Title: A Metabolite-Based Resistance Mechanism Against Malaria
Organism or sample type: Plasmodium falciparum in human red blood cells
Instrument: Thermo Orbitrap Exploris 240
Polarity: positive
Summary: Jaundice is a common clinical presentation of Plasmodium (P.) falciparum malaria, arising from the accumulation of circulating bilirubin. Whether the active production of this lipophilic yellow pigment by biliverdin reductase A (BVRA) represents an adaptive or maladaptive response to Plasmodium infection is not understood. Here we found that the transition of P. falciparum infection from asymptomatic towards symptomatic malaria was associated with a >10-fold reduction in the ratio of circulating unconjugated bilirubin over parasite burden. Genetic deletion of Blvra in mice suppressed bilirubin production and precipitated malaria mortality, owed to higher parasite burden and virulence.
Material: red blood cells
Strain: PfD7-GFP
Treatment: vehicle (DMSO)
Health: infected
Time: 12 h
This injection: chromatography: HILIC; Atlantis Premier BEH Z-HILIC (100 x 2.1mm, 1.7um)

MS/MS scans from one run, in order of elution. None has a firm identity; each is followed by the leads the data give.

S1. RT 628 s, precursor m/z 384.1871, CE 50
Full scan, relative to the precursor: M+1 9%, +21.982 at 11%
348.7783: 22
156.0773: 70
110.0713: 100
Ion formula probably C16H26N5O6+.
Peak formulas, by exact mass: 110.0713: C5H8N3+; 156.0773: C6H10N3O2+

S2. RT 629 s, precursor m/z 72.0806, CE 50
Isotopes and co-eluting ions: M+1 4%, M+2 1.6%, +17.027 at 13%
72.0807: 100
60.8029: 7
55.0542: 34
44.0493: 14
C4H10N+; most likely C4H9N as [M+H]+. No structure assigned.
Structure candidates, most likely first: Pyrrolidine, C1CCNC1 as [M+H]+, p=22%; 1-aminobutan-2-ol, CCC(O)CN as [M+H-H2O]+, p=3%; other, p=75%
Peak formulas, by exact mass: 44.0493: C2H6N+ (loss of C2H4); 55.0542: C4H7+ (loss of NH3); 72.0807: C4H10N+ precursor

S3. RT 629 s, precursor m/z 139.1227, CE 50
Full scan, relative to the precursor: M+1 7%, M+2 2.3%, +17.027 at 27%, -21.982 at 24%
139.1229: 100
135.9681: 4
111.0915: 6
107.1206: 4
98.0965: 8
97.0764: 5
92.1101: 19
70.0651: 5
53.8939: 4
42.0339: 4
Ion formula C8H15N2+; adduct and structure open.
